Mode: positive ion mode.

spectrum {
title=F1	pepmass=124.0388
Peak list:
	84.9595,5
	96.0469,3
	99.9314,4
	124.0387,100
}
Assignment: Best ion formula, uncertain: C6H6NO2+. Observed at 258 s.

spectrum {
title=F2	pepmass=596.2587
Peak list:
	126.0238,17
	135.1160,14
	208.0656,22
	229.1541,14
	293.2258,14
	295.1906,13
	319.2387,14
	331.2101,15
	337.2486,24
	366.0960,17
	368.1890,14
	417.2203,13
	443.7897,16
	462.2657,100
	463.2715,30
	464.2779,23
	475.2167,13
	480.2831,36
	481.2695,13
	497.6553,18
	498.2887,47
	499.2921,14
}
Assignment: Best ion formula, uncertain: C26H46NO10S2+. Confidence 0.58. Observed at 267 s.
Candidates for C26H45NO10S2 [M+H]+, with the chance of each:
  3-Sulfocholyltaurine, CC(CCC(=O)NCCS(=O)(=O)O)C1CCC2C3C(O)CC4CC(OS(=O)(=O)O)CCC4(C)C3CC(O)C12C (19%)
  CC(CCC(=O)NCCS(=O)(=O)O)C1CCC2C3C(OS(=O)(=O)O)C(O)C4CC(O)CCC4(C)C3CCC12C (4%)
  CC(CCC(=O)NCCS(=O)(=O)O)C1CCC2C3C(OS(=O)(=O)O)CC4CC(O)CCC4(C)C3CC(O)C12C (4%)
  something else (73%)
Fragment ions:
  m/z 498.2887 C26H44NO6S+ (loss of H2O4S)
  m/z 475.2167 C23H39O6S2+
  m/z 319.2387 C24H31+
  m/z 293.2258 C22H29+
  m/z 208.0656 C7H14NO4S+
  m/z 135.1160 C10H15+

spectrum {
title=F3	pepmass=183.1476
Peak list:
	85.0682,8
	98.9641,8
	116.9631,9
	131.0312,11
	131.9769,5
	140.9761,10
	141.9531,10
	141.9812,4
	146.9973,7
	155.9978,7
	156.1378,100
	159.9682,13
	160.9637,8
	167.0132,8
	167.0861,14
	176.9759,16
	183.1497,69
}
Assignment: Ion C10H19N2O+, likely [M+H]+ of C10H18N2O; structure open. This scan alone may not settle the call. Confidence 0.86. Observed at 278 s.
Fragment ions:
  m/z 183.1497 C10H19N2O+ (precursor)
  m/z 156.1378 C9H18NO+ (loss of HCN)

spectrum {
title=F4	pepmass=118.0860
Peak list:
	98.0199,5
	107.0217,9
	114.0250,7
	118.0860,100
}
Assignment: Best ion formula, uncertain: C5H12NO2+. Observed at 288 s.

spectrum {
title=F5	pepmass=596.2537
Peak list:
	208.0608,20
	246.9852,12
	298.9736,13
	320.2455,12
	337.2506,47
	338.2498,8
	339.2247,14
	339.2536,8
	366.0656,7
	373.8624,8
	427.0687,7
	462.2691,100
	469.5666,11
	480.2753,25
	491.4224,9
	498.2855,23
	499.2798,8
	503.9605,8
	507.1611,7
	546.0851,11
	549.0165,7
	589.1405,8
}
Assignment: Best ion formula, uncertain: C26H46NO10S2+. Confidence 0.58. Observed at 291 s.
Candidates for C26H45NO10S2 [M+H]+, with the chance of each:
  3-Sulfocholyltaurine, CC(CCC(=O)NCCS(=O)(=O)O)C1CCC2C3C(O)CC4CC(OS(=O)(=O)O)CCC4(C)C3CC(O)C12C (20%)
  CC(CCC(=O)NCCS(=O)(=O)O)C1CCC2C3C(OS(=O)(=O)O)CC4CC(O)CCC4(C)C3CC(O)C12C (5%)
  CC(CCC(=O)NCCS(=O)(=O)O)C1CCC2C3C(OS(=O)(=O)O)C(O)C4CC(O)CCC4(C)C3CCC12C (4%)
  something else (71%)
Fragment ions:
  m/z 498.2855 C26H44NO6S+ (loss of H2O4S)
  m/z 427.0687 C15H23O10S2+
  m/z 366.0656 C13H20NO7S2+
  m/z 339.2536 C20H35O4+
  m/z 337.2506 C24H33O+
  m/z 208.0608 C10H10NO4+

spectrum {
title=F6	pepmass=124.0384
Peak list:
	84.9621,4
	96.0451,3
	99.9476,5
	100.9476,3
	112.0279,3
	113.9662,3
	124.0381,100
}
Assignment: Best ion formula, uncertain: C6H6NO2+. This scan alone may not settle the call. Observed at 316 s.

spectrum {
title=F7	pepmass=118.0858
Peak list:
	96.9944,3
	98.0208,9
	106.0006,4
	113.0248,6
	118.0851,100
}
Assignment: Best ion formula, uncertain: C5H12NO2+. Observed at 320 s.

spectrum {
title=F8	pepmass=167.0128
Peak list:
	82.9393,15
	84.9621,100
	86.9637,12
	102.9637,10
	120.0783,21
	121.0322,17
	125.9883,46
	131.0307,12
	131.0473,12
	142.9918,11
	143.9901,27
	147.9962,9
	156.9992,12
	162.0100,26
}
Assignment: Likely inorganic or metal-containing ion. This scan alone may not settle the call. Confidence 0.64. Observed at 370 s.

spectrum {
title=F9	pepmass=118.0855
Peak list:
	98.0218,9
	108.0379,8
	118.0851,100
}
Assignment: Best ion formula, uncertain: C5H12NO2+. This scan alone may not settle the call. Observed at 385 s.

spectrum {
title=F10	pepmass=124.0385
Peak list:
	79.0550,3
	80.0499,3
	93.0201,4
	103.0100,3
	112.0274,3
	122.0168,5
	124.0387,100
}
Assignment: Best ion formula, uncertain: C6H6NO2+. This scan alone may not settle the call. Observed at 386 s.

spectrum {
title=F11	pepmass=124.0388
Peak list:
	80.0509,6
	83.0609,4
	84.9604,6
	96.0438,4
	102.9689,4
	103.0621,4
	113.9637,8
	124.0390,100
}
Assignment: Best ion formula, uncertain: C6H6NO2+. Observed at 417 s.

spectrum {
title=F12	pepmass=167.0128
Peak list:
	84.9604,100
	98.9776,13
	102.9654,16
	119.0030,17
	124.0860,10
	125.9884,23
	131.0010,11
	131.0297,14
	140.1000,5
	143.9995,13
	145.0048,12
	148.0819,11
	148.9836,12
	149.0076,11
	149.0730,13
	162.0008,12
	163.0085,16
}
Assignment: Likely calcium adduct ion: CaC5H7N2O2+. This scan alone may not settle the call. Confidence 0.83. Observed at 424 s.

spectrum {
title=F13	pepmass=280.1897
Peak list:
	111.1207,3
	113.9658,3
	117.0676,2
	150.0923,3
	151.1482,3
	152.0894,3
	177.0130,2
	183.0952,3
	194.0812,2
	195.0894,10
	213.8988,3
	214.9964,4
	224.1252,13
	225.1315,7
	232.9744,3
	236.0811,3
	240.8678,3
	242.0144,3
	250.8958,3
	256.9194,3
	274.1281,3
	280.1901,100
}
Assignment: The ion is C16H26NO3+. This scan alone may not settle the call. Observed at 437 s.

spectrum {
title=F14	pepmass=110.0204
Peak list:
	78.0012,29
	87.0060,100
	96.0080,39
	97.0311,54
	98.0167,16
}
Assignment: Likely magnesium adduct ion: MgC2H7O2Na+. This scan alone may not settle the call. Confidence 0.80. Observed at 451 s.

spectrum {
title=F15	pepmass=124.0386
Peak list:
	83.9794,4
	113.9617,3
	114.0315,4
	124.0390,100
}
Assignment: Best ion formula, uncertain: C6H6NO2+. Observed at 483 s.

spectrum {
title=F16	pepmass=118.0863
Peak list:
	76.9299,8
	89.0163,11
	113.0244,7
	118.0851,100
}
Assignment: The ion is C5H12NO2+. Observed at 487 s.

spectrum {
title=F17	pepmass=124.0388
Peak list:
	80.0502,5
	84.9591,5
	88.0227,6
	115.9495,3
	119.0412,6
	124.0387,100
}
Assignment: Best ion formula, uncertain: C6H6NO2+. Observed at 515 s.

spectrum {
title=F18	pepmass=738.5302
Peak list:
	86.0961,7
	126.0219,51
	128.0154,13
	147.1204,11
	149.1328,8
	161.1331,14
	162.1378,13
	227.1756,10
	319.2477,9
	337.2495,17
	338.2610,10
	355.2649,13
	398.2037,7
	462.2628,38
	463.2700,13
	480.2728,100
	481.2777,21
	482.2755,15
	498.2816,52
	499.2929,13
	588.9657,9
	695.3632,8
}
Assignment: Small ions: 149.1328 C11H17+, 86.0961 C5H12N+. No formula scored well. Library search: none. Observed at 522 s.

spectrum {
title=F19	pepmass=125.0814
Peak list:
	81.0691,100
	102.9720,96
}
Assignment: Best ion formula, uncertain: C5H9N4+. This scan alone may not settle the call. Observed at 528 s.

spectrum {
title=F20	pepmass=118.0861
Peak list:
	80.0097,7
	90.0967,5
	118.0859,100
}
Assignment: The ion is C5H12NO2+. This scan alone may not settle the call. Observed at 535 s.

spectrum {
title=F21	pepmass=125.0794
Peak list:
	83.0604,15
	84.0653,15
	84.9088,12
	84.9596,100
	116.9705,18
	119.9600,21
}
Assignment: Likely inorganic or metal-containing ion. This scan alone may not settle the call. Confidence 0.71. Observed at 547 s.

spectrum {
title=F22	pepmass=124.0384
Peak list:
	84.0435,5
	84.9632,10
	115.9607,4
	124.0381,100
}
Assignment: The ion is C6H6NO2+. This scan alone may not settle the call. Observed at 548 s.

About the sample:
MS platform: maXis
Run type: blank
Method: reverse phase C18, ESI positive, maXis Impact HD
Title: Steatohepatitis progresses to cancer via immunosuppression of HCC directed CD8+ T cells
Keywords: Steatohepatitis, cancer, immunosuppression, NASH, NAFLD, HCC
